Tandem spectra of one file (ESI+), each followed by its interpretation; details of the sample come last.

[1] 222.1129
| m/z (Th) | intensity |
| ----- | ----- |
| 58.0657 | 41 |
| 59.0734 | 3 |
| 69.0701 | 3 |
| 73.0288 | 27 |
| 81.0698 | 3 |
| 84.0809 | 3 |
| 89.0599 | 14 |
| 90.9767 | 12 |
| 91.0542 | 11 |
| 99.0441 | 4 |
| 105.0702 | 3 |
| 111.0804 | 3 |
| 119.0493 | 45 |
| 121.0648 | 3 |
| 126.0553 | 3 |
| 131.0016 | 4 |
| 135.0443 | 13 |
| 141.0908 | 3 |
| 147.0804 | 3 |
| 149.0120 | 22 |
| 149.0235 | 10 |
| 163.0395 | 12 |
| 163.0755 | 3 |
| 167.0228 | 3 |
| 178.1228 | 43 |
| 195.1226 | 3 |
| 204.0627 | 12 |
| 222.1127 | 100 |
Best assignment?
Ion formula probably C12H16NO3+. Confidence 0.61. RT 55 s.
Assigned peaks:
222.1127 precursor
178.1228 C11H16NO+ (CO2 lost)
163.0755 C10H11O2+ (C2H5NO lost)
163.0395 C9H7O3+ (C3H9N lost)
149.0235 C8H5O3+ (C4H11N lost)
147.0804 C10H11O+ (C2H5NO2 lost)
141.0908 C8H13O2+ (C4H3NO lost)
135.0443 C8H7O2+ (C4H9NO lost)
126.0553 C6H8NO2+ (C6H8O lost)
121.0648 C8H9O+
119.0493 C8H7O+
111.0804 C7H11O+
105.0702 C8H9+
99.0441 C5H7O2+
91.0542 C7H7+
84.0809 C5H10N+
81.0698 C6H9+
73.0288 C3H5O2+
69.0701 C5H9+
58.0657 C3H8N+

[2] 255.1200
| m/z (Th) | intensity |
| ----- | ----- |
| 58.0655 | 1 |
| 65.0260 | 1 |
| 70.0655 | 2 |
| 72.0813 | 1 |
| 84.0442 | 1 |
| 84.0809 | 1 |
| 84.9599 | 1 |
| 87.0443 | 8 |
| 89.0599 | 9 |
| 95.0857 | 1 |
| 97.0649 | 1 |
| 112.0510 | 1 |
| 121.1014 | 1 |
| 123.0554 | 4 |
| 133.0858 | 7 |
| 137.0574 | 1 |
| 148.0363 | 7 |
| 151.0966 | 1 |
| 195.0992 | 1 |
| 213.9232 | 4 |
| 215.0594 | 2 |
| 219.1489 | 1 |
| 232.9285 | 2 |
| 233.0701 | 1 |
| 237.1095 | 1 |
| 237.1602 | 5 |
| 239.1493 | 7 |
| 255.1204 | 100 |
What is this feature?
Neutral losses: H2O to 237.1095, C2H4O2 to 195.0992. Fragments with one fitting formula: 95.0857 C7H11+, 89.0599 C4H9O2+, 87.0443 C4H7O2+, 84.0809 C5H10N+, 84.0442 C4H6NO+, 70.0655 C4H8N+, 58.0655 C3H8N+. Commonly read as 89.0599 (polyethylene glycol unit), 70.0655 (proline immonium), though other structures fit. RT 48 s.

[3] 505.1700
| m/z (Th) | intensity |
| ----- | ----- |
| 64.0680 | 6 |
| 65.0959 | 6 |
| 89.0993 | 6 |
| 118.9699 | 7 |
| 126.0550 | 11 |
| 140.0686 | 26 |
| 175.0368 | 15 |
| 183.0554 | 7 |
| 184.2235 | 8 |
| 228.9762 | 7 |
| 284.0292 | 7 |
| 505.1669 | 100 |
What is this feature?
Ion formula probably C23H30NaO11+. This scan alone may not settle the call. RT 51 s.

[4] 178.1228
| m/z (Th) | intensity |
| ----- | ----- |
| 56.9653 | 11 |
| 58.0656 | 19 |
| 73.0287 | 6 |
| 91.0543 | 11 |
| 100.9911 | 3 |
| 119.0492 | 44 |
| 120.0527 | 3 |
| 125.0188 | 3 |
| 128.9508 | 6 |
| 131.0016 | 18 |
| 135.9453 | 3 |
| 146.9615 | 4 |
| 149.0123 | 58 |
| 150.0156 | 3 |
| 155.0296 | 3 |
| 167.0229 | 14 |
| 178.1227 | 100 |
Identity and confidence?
Ion formula C11H16NO+; adduct and structure open. This scan alone may not settle the call. RT 53 s.

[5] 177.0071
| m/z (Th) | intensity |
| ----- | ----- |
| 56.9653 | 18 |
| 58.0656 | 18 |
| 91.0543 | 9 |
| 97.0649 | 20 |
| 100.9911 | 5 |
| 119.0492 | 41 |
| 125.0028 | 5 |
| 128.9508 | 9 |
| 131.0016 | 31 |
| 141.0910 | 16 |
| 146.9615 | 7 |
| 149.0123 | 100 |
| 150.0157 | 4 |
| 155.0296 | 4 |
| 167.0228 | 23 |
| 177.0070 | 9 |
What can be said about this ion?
Reads as calcium adduct ion (CaC4H9O5+). Confidence 0.87. RT 50 s.

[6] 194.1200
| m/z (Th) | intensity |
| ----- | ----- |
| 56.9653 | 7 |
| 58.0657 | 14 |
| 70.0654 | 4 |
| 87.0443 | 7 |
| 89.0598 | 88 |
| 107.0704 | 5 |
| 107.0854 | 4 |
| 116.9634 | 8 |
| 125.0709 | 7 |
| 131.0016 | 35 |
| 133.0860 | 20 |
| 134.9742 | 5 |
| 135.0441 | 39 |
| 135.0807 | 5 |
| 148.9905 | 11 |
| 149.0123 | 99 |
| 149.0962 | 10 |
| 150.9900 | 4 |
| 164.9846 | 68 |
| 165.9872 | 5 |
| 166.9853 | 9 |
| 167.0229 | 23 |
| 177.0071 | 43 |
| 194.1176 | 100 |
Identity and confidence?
Likely formula C11H15NO2 ([M+H]+, ion C11H16NO2+). Some main peaks are unassigned, so the spectrum may be mixed. RT 50 s.

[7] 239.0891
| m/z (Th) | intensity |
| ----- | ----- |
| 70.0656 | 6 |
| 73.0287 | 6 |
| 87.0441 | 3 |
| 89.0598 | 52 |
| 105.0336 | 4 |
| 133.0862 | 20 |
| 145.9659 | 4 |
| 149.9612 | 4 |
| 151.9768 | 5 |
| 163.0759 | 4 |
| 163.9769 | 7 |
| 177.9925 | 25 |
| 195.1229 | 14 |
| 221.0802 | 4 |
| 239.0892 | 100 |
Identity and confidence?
Fragments with one fitting formula: 133.0862 C6H13O3+, 89.0598 C4H9O2+, 87.0441 C4H7O2+, 73.0287 C3H5O2+, 70.0656 C4H8N+. Commonly read as 133.0862 (polyethylene glycol unit), 89.0598 (polyethylene glycol unit), though other structures fit. RT 53 s.

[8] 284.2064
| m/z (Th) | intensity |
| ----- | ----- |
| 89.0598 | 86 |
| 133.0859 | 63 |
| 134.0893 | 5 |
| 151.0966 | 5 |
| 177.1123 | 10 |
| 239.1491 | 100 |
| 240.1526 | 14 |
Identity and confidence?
Tentatively 3,6,9,12,15-Pentaoxaheptadecan-1-ol, CCOCCOCCOCCOCCOCCO (C12H26O6, [M+NH4]+). Confidence 0.55. RT 57 s.
Assigned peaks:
239.1491 C10H23O6+ (C2H7N lost)
151.0966 C6H15O4+
133.0859 C6H13O3+
89.0598 C4H9O2+
Structure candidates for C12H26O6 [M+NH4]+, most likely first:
3,6,9,12,15-Pentaoxaheptadecan-1-ol, CCOCCOCCOCCOCCOCCO: 0.55
something else: 0.45

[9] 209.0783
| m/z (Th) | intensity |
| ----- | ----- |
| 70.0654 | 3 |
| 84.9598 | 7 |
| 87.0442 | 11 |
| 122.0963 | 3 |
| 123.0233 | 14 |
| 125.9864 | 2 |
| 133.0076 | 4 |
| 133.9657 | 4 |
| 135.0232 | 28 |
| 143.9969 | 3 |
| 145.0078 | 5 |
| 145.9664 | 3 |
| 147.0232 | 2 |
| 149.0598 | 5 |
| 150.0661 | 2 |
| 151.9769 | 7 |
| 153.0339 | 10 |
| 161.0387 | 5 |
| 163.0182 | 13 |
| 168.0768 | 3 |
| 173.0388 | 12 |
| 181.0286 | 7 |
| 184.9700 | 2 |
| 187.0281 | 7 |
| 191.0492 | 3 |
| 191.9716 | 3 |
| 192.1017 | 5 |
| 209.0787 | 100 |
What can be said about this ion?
Fragments with one fitting formula: 87.0442 C4H7O2+, 70.0654 C4H8N+. RT 47 s.

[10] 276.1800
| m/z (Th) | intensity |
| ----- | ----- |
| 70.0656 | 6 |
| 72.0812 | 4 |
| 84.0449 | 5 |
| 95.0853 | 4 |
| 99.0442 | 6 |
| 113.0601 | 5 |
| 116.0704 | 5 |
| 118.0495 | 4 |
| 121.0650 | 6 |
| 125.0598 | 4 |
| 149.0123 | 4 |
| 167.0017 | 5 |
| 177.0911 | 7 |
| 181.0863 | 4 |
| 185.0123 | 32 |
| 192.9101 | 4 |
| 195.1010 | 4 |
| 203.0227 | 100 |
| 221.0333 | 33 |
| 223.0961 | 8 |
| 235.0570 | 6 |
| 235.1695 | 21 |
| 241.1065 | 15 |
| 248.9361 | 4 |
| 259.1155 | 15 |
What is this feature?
Ion formula probably C13H26NO5+. This scan alone may not settle the call. Some main peaks are unassigned, so the spectrum may be mixed. RT 52 s.

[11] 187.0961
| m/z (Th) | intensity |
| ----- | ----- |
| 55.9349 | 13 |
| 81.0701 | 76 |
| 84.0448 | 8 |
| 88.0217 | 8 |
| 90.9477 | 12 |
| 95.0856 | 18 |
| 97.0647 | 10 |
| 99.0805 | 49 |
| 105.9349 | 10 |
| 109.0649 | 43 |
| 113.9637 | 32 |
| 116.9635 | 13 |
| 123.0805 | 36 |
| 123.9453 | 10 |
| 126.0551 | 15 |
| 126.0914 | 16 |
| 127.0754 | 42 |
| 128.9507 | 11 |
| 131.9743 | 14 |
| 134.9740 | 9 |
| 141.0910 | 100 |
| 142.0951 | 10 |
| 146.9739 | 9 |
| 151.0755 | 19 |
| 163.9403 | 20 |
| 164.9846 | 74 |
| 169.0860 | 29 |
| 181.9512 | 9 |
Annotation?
Ion formula C9H15O4+; adduct and structure open. This scan alone may not settle the call. Confidence 0.96. RT 47 s.
Assigned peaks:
169.0860 C9H13O3+ (H2O lost)
151.0755 C9H11O2+ (2 H2O lost)
141.0910 C8H13O2+ (CH2O2 lost)
127.0754 C7H11O2+ (C2H4O2 lost)
123.0805 C8H11O+ (CH2O2 + H2O lost)
109.0649 C7H9O+ (C2H6O3 lost)
99.0805 C6H11O+ (C3H4O3 lost)
97.0647 C6H9O+ (C3H6O3 lost)
95.0856 C7H11+ (C2H4O4 lost)
81.0701 C6H9+

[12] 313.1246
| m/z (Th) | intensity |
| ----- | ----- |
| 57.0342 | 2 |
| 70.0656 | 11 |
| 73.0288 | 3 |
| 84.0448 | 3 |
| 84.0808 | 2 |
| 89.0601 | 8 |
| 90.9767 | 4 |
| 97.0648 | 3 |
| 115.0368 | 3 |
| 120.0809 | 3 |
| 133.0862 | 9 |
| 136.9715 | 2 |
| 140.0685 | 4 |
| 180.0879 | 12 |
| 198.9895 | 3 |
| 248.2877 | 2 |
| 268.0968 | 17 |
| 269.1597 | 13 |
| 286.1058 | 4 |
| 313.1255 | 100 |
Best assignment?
Fragments with one fitting formula: 133.0862 C6H13O3+, 89.0601 C4H9O2+, 84.0808 C5H10N+, 84.0448 C4H6NO+, 73.0288 C3H5O2+, 70.0656 C4H8N+, 57.0342 C3H5O+. Commonly read as 133.0862 (polyethylene glycol unit), 89.0601 (polyethylene glycol unit), 84.0448 (glutamate or glutamine fragment), though other structures fit. RT 50 s.

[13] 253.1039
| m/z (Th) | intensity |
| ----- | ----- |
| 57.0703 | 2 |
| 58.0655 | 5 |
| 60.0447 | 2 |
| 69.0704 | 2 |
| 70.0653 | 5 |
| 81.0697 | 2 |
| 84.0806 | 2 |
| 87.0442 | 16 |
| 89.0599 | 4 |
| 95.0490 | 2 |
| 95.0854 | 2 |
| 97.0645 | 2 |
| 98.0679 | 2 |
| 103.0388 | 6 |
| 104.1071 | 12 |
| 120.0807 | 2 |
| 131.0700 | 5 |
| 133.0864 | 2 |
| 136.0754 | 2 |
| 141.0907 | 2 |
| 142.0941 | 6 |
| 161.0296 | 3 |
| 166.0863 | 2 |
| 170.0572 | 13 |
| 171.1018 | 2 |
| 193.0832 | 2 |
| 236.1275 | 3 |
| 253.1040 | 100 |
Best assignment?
Neutral losses: C2H4O2 to 193.0832. Fragments with one fitting formula: 133.0864 C6H13O3+, 103.0388 C4H7O3+, 95.0854 C7H11+, 89.0599 C4H9O2+, 87.0442 C4H7O2+, 84.0806 C5H10N+, 81.0697 C6H9+, 69.0704 C5H9+, 60.0447 C2H6NO+, 58.0655 C3H8N+, 57.0703 C4H9+. Commonly read as 89.0599 (polyethylene glycol unit), though other structures fit. RT 55 s.

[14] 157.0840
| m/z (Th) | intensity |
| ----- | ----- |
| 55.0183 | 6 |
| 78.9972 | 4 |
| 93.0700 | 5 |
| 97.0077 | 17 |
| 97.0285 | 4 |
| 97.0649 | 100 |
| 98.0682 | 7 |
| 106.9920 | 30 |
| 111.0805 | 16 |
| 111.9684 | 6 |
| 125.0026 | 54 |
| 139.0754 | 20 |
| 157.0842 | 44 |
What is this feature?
Ion formula probably C6H14NaO3+. This scan alone may not settle the call. RT 47 s.

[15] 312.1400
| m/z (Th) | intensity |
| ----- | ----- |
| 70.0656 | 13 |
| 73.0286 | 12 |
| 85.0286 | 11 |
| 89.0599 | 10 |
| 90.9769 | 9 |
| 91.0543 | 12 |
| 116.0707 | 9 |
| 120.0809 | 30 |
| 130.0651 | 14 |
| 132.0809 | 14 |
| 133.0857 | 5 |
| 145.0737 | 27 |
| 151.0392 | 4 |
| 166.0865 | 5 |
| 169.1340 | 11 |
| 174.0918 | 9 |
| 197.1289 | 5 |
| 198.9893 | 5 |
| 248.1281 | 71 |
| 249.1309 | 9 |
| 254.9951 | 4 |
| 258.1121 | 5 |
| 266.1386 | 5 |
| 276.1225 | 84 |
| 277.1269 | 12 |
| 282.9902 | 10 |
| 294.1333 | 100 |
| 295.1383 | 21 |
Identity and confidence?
Fragments with one fitting formula: 169.1340 C9H17N2O+, 132.0809 C9H10N+, 130.0651 C9H8N+, 120.0809 C8H10N+, 116.0707 C5H10NO2+, 91.0543 C7H7+, 89.0599 C4H9O2+, 85.0286 C4H5O2+, 73.0286 C3H5O2+, 70.0656 C4H8N+. Commonly read as 120.0809 (phenylalanine immonium), though other structures fit. RT 55 s.

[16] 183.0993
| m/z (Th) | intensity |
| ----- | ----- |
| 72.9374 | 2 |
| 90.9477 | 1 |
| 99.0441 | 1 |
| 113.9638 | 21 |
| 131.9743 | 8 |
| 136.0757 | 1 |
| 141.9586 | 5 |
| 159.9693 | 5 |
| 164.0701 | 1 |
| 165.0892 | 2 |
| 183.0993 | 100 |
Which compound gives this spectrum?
Ion formula probably C6H11N6O+. This scan alone may not settle the call. RT 57 s.

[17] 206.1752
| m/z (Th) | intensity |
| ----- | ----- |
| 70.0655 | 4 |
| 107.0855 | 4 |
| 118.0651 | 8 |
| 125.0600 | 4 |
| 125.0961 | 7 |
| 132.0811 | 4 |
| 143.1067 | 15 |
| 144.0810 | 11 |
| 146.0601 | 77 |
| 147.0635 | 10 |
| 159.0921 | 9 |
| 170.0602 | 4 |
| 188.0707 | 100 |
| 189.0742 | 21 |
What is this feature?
Ion formula probably C10H24NO3+. This scan alone may not settle the call. Some main peaks are unassigned, so the spectrum may be mixed. RT 58 s.

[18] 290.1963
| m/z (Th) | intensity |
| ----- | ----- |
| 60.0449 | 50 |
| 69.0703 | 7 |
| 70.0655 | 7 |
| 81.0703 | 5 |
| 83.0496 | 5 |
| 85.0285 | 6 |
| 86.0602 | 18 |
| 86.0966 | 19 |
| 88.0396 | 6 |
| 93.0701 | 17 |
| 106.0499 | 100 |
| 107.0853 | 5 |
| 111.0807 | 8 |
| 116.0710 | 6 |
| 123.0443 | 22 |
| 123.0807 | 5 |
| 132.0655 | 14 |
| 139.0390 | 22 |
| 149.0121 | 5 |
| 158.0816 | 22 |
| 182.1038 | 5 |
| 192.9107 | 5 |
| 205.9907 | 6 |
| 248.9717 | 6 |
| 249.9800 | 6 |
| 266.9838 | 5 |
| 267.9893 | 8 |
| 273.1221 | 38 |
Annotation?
Likely formula C14H27NO5 ([M+H]+, ion C14H28NO5+). Confidence 0.80. RT 50 s.
Assigned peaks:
158.0816 C7H12NO3+
139.0390 C7H7O3+
132.0655 C5H10NO3+
123.0807 C8H11O+
123.0443 C7H7O2+
116.0710 C5H10NO2+
111.0807 C7H11O+
107.0853 C8H11+
106.0499 C3H8NO3+
93.0701 C7H9+
88.0396 C3H6NO2+
86.0966 C5H12N+
86.0602 C4H8NO+
85.0285 C4H5O2+
83.0496 C5H7O+
81.0703 C6H9+
70.0655 C4H8N+
69.0703 C5H9+
60.0449 C2H6NO+
Structure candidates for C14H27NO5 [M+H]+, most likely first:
3-hydroxyundecanoyl serine, CCCCCCCCC(O)CC(=O)NC(CO)C(=O)O (in silico): 0.08
CCCCCCC(O)CCCC(=O)NC(CO)C(=O)O (in silico): 0.04
something else: 0.88

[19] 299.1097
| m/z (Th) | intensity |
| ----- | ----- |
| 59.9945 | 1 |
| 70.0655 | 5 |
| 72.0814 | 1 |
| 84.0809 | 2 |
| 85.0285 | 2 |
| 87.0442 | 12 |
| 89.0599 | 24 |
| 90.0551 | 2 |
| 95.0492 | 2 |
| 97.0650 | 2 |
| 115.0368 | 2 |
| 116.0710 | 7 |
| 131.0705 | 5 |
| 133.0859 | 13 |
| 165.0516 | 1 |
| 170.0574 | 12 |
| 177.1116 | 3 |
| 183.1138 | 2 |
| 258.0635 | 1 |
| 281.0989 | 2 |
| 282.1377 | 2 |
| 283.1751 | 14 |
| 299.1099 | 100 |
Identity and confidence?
Fragments with one fitting formula: 131.0705 C6H11O3+, 97.0650 C6H9O+, 90.0551 C3H8NO2+, 89.0599 C4H9O2+, 87.0442 C4H7O2+, 85.0285 C4H5O2+, 84.0809 C5H10N+, 72.0814 C4H10N+, 70.0655 C4H8N+. Commonly read as 89.0599 (polyethylene glycol unit), 70.0655 (proline immonium), though other structures fit. RT 55 s.

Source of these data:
Organism: Homo sapiens
MS platform: Q Exactive
This injection: extract: ethanol-water (9:1); material: feces; method: C18 reverse phase, positive ESI, Q Exactive
